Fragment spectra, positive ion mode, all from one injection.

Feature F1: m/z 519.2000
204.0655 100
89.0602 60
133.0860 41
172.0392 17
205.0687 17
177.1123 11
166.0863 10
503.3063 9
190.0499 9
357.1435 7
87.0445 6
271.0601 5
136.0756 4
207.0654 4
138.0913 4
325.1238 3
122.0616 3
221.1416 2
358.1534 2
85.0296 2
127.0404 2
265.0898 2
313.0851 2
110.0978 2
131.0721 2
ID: Small ions: 133.0860 C6H13O3+, 89.0602 C4H9O2+, 87.0445 C4H7O2+. Possible markers: 133.0860 (polyethylene glycol unit), 89.0602 (polyethylene glycol unit). Formula: undetermined. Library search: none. Elutes at 2.4 min.

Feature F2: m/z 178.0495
150.0550 100 C8H8NO2+ (loss of CO)
178.0497 37 C9H8NO3+ precursor
145.0285 12
151.0584 11
122.0602 11 C7H8NO+ (loss of C2O2)
95.0496 10 C6H7O+ (loss of C3HNO2)
135.0315 9
93.0704 5
117.0338 4 C8H5O+ (loss of CH3NO2)
98.9758 4
116.9863 4
107.0859 4
146.0317 3
134.9967 3
91.0549 3
141.0547 3
119.0492 2
165.0418 2
ID: Ion C9H8NO3+, likely [M+H]+ of C9H7NO3; structure open. (p = 0.80). Elutes at 2.3 min.
Structure candidates for C9H7NO3 [M+H]+, most likely first: 5-Methoxyisatin, COc1ccc2c(c1)C(=O)C(=O)N2 (18%); not listed (82%)

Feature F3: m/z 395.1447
271.1075 100 C15H15N2O3+
299.1023 52 C16H15N2O4+ (loss of C2H8O4)
317.1131 43 C16H17N2O5+ (loss of C2H6O3)
345.1080 42 C17H17N2O6+ (loss of CH6O2)
363.1185 36 C17H19N2O7+ (loss of CH4O)
327.0987 28 C17H15N2O5+ (loss of CH8O3)
257.0918 26 C14H13N2O3+
285.0870 25 C15H13N2O4+
272.1108 21
229.0968 16 C13H13N2O2+
243.1125 14 C14H15N2O2+
300.1060 14
239.0811 13
364.1216 11
346.1104 11
318.1165 10
281.0915 10 C16H13N2O3+
207.0654 8 C11H11O4+
253.0973 7 C15H13N2O2+
245.0934 6 C13H13N2O3+
328.1018 6
271.0794 5
258.0972 5
286.0959 5
273.1265 5
315.1025 5
175.0415 5
287.1068 4
ID: Ion C18H23N2O8+, likely [M+H]+ of C18H22N2O8; structure open. (p = 0.77). Elutes at 2.3 min.

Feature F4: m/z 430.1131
314.0656 100 C16H12NO6+
329.0653 26 C17H13O7+
368.0764 25 C19H14NO7+ (loss of C2H6O2)
86.0606 25 C4H8NO+
299.0548 24 C16H11O6+
315.0692 22
224.0553 17 C10H10NO5+
327.0495 10 C17H11O7+
166.0501 9 C8H8NO3+
369.0792 7
330.0692 6
430.1129 6 C21H20NO9+ precursor
177.0545 5 C10H9O3+
300.0591 5
196.0602 5 C9H10NO4+
311.0543 4 C17H11O6+
207.1379 4
323.0551 3
178.0519 3
207.0679 3
351.0556 3
314.0155 3
180.0316 3
394.0994 3
316.0765 3
89.0611 3
99.0455 3
328.0577 2
ID: Tentative composition C21H20NO9+. (p = 0.79). Elutes at 2.3 min.

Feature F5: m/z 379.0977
379.0998 100 C16H20NaO9+ precursor
335.1100 36 C15H20NaO7+ (loss of CO2)
169.0494 11 C8H9O4+
91.0547 8 C7H7+
336.1126 7
95.0107 7 C3H4NaO2+
293.0987 6 C13H18NaO6+ (loss of C3H2O3)
177.0549 6 C10H9O3+
141.0523 6 C5H10NaO3+
97.0277 6 C5H5O2+
96.0195 6
127.0388 5 C6H7O3+
113.0222 5
157.0494 5 C7H9O4+
271.1120 5
125.0227 5 C6H5O3+
271.0472 4
107.0870 4
185.0453 4 C8H9O5+
85.0297 4
93.0710 3 C7H9+
98.9768 3
299.1064 3
178.0508 2
166.0511 2
81.0708 2 C6H9+
83.0114 2 C2H4NaO2+
273.1602 2
ID: Ion C16H20NaO9+, likely [M+Na]+ of C16H20O9; structure open. This scan alone may not settle the call. (p = 0.79). Elutes at 2.4 min.
Structure candidates for C16H20O9 [M+Na]+, most likely first: O=C(O)CC(=O)OCC1OC(OCc2ccccc2)C(O)C(O)C1O (46%); not listed (54%)

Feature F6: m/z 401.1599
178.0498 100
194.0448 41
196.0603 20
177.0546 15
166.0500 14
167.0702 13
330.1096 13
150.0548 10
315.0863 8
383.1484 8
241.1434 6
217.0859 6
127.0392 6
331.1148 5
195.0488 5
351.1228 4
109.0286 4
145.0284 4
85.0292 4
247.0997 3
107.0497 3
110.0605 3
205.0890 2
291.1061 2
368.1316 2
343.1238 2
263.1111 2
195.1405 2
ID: Composition C22H25O7+; not identified further. This scan alone may not settle the call. Much of the strong signal is not assigned to this ion. Elutes at 2.3 min.

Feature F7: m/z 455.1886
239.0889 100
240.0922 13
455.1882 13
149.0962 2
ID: Likely metal adduct ion. (p = 0.53). Elutes at 2.4 min.

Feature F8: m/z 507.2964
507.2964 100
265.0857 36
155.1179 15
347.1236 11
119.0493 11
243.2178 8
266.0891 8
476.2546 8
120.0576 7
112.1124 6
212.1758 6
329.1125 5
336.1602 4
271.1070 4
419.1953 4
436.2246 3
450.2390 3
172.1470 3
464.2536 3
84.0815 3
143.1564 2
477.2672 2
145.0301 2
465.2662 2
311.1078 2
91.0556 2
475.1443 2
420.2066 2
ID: Neutral losses: CH5N to 476.2546. Small ions: 112.1124 C7H14N+, 84.0815 C5H10N+. Formula: undetermined. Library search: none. Elutes at 2.2 min.

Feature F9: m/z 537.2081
204.0655 100 C11H10NO3+
301.1180 67 C16H17N2O4+
343.1287 32 C18H19N2O5+
166.0863 18 C9H12NO2+
302.1213 14
148.0392 14 C8H6NO2+
205.0689 13
357.1444 12 C19H21N2O5+
273.1232 11 C15H17N2O3+
283.1077 10 C16H15N2O3+
172.0392 10 C10H6NO2+
255.1127 8 C15H15N2O2+
319.1285 8 C16H19N2O5+
344.1322 8
190.0499 6 C10H8NO3+
166.0499 6 C8H8NO3+
138.0912 4 C8H12NO+
136.0757 3
358.1471 3
325.1184 3
284.1102 2
167.0896 2
85.0289 2
122.0604 2
274.1262 2
108.0811 2
339.1336 2
110.0967 2
ID: Tentative composition C25H33N2O11+. (p = 0.70). Elutes at 2.4 min.

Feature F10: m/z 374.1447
91.0548 100 C7H7+
127.0392 55 C6H7O3+
85.0290 49 C4H5O2+
105.0186 43 C3H5O4+
97.0289 22 C5H5O2+
145.0496 22 C6H9O4+
109.0288 18 C6H5O2+
231.0499 17 C9H11O7+
87.0083 14 C3H3O3+
178.0498 12 C9H8NO3+
99.0445 10 C5H7O2+
92.0581 9
159.0289 9 C6H7O5+
81.0342 8 C5H5O+
128.0441 4
249.0647 4
148.0411 4
301.1228 3
199.0781 3
196.0637 3
108.0459 3
166.0521 3
189.0417 3
194.0476 3
171.0826 3
129.0197 2
232.0564 2
86.0330 2
ID: [M+NH4]+ of C16H20O9; a weak lead is O=C(O)CC(=O)OCC1OC(OCc2ccccc2)C(O)C(O)C1O or something close to it. (p = 0.55). Elutes at 2.2 min.
Structure candidates for C16H20O9 [M+NH4]+, most likely first: O=C(O)CC(=O)OCC1OC(OCc2ccccc2)C(O)C(O)C1O (55%); not listed (45%)

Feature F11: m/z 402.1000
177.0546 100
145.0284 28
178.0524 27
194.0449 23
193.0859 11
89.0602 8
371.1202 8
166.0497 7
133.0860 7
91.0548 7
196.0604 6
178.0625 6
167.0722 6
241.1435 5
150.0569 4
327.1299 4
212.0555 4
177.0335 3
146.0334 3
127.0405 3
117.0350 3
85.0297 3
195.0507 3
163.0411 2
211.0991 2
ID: Small ions: 133.0860 C6H13O3+, 91.0548 C7H7+, 89.0602 C4H9O2+. Formula: undetermined. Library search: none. Elutes at 2.2 min.

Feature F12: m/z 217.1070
155.0703 100 C8H11O3+ (loss of C2H6O2)
173.0808 80 C8H13O4+ (loss of C2H4O)
217.1068 72 C10H17O5+ precursor
158.0812 65
111.0444 60 C6H7O2+
87.0446 34 C4H7O2+
101.0601 21 C5H9O2+
129.0547 21 C6H9O3+ (loss of C4H8O2)
83.0504 16
91.0548 13 C7H7+
86.0607 12
89.0602 11 C4H9O2+
156.0737 11
172.0968 10
199.0963 10 C10H15O4+ (loss of H2O)
174.0840 10
178.0496 8
98.9758 7
116.9861 7
177.0074 6
158.9984 6
147.0460 5
127.0767 5
89.0247 5
144.1037 5
134.9981 4
163.0409 4
194.9463 4
ID: Tentatively Lactone G (AA-DEG), O=C1CCCCC(=O)OCCOCCO1 (C10H16O5, [M+H]+). This scan alone may not settle the call. (p = 0.58). Elutes at 2.2 min.
Structure candidates for C10H16O5 [M+H]+, most likely first: Lactone G (AA-DEG), O=C1CCCCC(=O)OCCOCCO1 (58%); not listed (42%)

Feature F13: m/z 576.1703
314.0657 100 C16H12NO6+
368.0760 31 C19H14NO7+
430.1131 28 C21H20NO9+
329.0652 23 C17H13O7+
86.0606 22 C4H8NO+
299.0548 22 C16H11O6+
315.0706 21
327.0498 15 C17H11O7+
353.0656 11 C19H13O7+
431.1164 8
85.0290 7 C4H5O2+
369.0783 7
345.0596 6 C17H13O8+
413.0957 5
300.0591 5
330.0681 5
412.1029 5 C21H18NO8+
395.0856 4
311.0538 4
394.0921 4 C21H16NO7+
313.0758 4
328.0532 3
323.0607 2
287.0604 2
397.0969 2
166.0524 2
396.0878 2
379.0877 2
ID: Tentative composition C27H30NO13+. This ion alone may not settle the call. (p = 0.66). Elutes at 2.3 min.

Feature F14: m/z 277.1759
172.0968 100 C8H14NO3+
87.0446 55 C4H7O2+
173.1004 11
88.0480 3
86.0605 2
ID: Tentative composition C12H25N2O5+. (p = 0.90). Elutes at 2.2 min.

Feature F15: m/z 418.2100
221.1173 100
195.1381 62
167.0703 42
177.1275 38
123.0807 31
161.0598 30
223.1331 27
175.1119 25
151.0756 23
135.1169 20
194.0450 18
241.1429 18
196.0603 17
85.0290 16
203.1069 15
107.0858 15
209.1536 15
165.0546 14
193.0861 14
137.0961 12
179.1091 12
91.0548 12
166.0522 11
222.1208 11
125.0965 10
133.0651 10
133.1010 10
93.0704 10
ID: Small ions: 137.0961 C9H13O+, 135.1169 C10H15+, 133.1010 C10H13+, 125.0965 C8H13O+, 123.0807 C8H11O+, 107.0858 C8H11+, 93.0704 C7H9+, 91.0548 C7H7+, 85.0290 C4H5O2+. Formula: undetermined. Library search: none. Elutes at 2.4 min.

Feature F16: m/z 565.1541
379.0813 100
409.0917 62
325.0703 60 C18H13O6+
391.0811 55
349.0706 50
341.0660 50 C18H13O7+
337.0710 48 C19H13O6+
427.1033 46 C22H19O9+
359.0764 40 C18H15O8+
295.0595 39 C17H11O5+
397.0910 35 C21H17O8+
511.1238 35 C26H23O11+ (loss of 3 H2O)
403.0812 34 C23H15O7+
529.1328 33 C26H25O12+ (loss of 2 H2O)
313.0703 31 C17H13O6+
307.0597 29 C18H11O5+
481.1114 25 C25H21O10+ (loss of CH8O4)
380.0849 25
433.0925 25 C24H17O8+
493.1139 24 C26H21O10+ (loss of H8O4)
457.1108 21
361.0698 21
410.0959 20
469.1107 19
329.0652 18 C17H13O7+
499.1240 18 C25H23O11+ (loss of CH6O3)
445.1064 18
299.0548 18 C16H11O6+
ID: Composition C26H29O14+; not identified further. Class: Flavonoids. (p = 1.00). Elutes at 2.2 min.

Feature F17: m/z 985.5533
493.2807 100
494.2840 34
265.0858 12
155.1179 7 C8H15N2O+
229.2023 5 C11H25N4O+
464.2542 5
251.0703 4 C16H11O3+
450.2363 4
98.0969 4
476.2523 3
495.2871 3
214.1909 3
100.0763 2
112.1127 2
ID: Tentative composition C56H73N8O8+. (p = 0.62). Elutes at 2.2 min.

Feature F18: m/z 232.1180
87.0446 100 C4H7O2+
172.0968 55 C8H14NO3+ (loss of C2H4O2)
217.1070 54
173.0831 26
155.0702 17 C8H11O3+ (loss of C2H7NO2)
178.0497 12
111.0443 10 C6H7O2+
173.1018 6
129.0546 4 C6H9O3+
86.0607 4 C4H8NO+
158.9967 4
88.0479 4
130.0863 3
177.0074 3
199.0963 3
177.0546 3
150.0552 3
98.9756 3
116.9860 3
89.0610 2
ID: Ion C10H18NO5+, likely [M+H]+ of C10H17NO5; structure open. (p = 0.90). Elutes at 2.2 min.
Structure candidates for C10H17NO5 [M+H]+, most likely first: 2-[acetyl(2-acetyloxyethyl)amino]ethyl acetate, CC(=O)OCCN(CCOC(C)=O)C(C)=O (15%); not listed (85%)

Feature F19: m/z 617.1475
617.1478 100 C27H30NaO15+ precursor
453.0793 42 C21H18NaO10+
471.0895 42 C21H20NaO11+
455.0945 32 C21H20NaO10+
437.0844 25 C21H18NaO9+
209.0811 22 C11H13O4+
472.0947 14
454.0832 11
149.0599 11 C9H9O2+
438.0964 9
177.0570 8
181.0883 8
321.0413 7
85.0297 7
456.1050 7
381.0619 6 C20H13O8+
351.0523 4 C10H16NaO12+
435.0758 3
166.0520 3
210.0864 3
193.0880 3
599.1432 3
365.0656 2 C20H13O7+
153.0923 2
419.0833 2 C16H19O13+
245.1509 2 C14H22NaO2+
497.1132 2
121.0662 2
ID: Likely 2''-O-rhamnosylisoorietin, CC1OC(OC2C(c3c(O)cc4oc(-c5ccc(O)c(O)c5)cc(=O)c4c3O)OC(CO)C(O)C2O)C(O)C(O)C1O or a close isomer (C27H30O15, [M+Na]+). (p = 0.90). Elutes at 2.3 min.

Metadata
Organism: Zea mays
Mass spectrometer: Q-Exactive
Method: Q-Exactive LC-MS/MS
Health: infected
Project: 3D-Maize I
Repository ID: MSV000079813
